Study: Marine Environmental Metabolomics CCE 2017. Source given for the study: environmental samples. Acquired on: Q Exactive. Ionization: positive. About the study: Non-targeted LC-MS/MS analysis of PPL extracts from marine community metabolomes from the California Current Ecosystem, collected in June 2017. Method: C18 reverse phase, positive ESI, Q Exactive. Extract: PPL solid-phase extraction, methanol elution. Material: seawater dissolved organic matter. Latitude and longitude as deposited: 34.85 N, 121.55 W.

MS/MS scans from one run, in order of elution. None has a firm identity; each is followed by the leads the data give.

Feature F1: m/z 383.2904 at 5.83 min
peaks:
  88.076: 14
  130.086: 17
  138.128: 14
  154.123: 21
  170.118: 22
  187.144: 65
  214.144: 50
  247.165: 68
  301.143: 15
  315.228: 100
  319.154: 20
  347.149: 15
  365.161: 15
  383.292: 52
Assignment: Mass differences fit C5H8 to 315.228. Fragments with one fitting formula: 170.118 C9H16NO2+, 154.123 C9H16NO+, 130.086 C6H12NO2+. Ranked ion formulas (unconfirmed): C21H39N2O4+ (68% of fragment height).

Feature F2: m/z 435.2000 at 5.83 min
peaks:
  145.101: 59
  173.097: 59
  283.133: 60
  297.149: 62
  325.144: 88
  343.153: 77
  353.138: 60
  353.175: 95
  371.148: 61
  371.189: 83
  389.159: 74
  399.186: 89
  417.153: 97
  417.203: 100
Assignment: Mass differences fit C2H6O to 389.159. Ion C23H31O8+, likely [M+H]+ of C23H30O8; structure open. This scan alone may not settle the call. Estimated probability 0.75.

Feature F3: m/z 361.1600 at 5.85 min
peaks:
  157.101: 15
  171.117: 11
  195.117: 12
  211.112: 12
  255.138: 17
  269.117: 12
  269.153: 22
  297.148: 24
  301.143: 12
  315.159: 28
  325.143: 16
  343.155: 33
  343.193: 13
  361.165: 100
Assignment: Fragments with one fitting formula: 171.117 C13H15+, 157.101 C12H13+.

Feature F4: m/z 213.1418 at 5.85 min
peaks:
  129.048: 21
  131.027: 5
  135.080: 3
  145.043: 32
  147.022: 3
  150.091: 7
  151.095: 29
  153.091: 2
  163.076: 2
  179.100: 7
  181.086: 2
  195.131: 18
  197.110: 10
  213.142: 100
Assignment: Mass differences fit H2O to 195.131.

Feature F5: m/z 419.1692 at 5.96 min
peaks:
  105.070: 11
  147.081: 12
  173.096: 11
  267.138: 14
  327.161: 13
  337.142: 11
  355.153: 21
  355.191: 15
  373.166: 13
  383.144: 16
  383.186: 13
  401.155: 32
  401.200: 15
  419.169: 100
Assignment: Mass differences fit CH2O2 + H2O to 355.153. Ion formula C22H27O8+; adduct and structure open. Estimated probability 0.93.

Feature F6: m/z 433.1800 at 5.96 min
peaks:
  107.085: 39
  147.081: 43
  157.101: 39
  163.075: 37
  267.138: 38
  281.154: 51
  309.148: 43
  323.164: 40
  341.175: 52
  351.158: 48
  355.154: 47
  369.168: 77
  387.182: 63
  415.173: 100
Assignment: Fragments with one fitting formula: 157.101 C12H13+, 107.085 C8H11+.

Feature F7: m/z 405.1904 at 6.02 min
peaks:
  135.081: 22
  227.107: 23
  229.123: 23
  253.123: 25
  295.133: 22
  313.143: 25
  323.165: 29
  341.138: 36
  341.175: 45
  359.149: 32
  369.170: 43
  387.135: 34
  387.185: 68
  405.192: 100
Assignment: Mass differences fit 2 H2O to 369.170, C2H6O to 359.149, CH2O2 + H2O to 341.175. Ion C22H29O7+, likely [M+H]+ of C22H28O7; structure open. Estimated probability 0.81.

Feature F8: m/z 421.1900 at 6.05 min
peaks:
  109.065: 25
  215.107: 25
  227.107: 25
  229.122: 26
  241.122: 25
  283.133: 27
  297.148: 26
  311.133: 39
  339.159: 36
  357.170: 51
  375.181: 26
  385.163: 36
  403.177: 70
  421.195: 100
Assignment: Reads as calcium adduct ion (CaC18H36NO5Cl+). Estimated probability 0.57.

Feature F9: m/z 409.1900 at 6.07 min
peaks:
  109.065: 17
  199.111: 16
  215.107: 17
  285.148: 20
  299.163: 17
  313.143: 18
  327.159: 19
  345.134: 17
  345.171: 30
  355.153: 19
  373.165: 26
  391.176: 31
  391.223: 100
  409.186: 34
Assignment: Likely metal adduct ion. Estimated probability 0.55.

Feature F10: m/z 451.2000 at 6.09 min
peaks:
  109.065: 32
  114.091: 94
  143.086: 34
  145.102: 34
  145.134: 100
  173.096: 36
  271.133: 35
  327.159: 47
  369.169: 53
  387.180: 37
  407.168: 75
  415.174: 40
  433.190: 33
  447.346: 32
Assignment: Mass differences fit H2O to 433.190. Fragments with one fitting formula: 145.134 C7H17N2O+, 145.102 C11H13+, 114.091 C6H12NO+.

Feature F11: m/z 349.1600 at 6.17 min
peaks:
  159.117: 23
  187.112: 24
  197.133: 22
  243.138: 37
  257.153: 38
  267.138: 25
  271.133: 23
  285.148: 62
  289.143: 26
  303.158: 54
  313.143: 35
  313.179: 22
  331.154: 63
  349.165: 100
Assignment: Reads as calcium adduct ion (CaC14H31NO4S+). Estimated probability 0.56.

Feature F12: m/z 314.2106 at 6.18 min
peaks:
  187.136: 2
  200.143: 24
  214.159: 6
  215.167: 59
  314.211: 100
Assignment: Ion formula probably C20H28NO2+. This scan alone may not settle the call. Estimated probability 0.87.

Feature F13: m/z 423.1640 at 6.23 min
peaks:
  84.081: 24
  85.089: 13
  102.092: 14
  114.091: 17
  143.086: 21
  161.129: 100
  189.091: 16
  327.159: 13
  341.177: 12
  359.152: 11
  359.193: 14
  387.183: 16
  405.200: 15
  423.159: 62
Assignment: Fragments with one fitting formula: 161.129 C7H17N2O2+, 143.086 C11H11+, 84.081 C5H10N+. Possible markers: 84.081 (lysine or pipecolate immonium).

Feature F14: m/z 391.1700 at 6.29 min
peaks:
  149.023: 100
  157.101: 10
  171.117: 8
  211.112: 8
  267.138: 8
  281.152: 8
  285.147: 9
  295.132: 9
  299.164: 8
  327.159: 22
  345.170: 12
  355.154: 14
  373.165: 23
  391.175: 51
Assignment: Reads as calcium adduct ion (CaC16H33NO5S+). Estimated probability 0.53.

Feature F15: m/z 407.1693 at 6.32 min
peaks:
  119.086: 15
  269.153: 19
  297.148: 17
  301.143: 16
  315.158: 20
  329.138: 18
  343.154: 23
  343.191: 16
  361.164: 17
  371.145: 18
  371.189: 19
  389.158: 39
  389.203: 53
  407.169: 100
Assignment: Mass differences fit H2O to 389.158, CH2O2 to 361.164, CH2O2 + H2O to 343.154. Ion C21H27O8+, likely [M+H]+ of C21H26O8; structure open. Estimated probability 0.83.
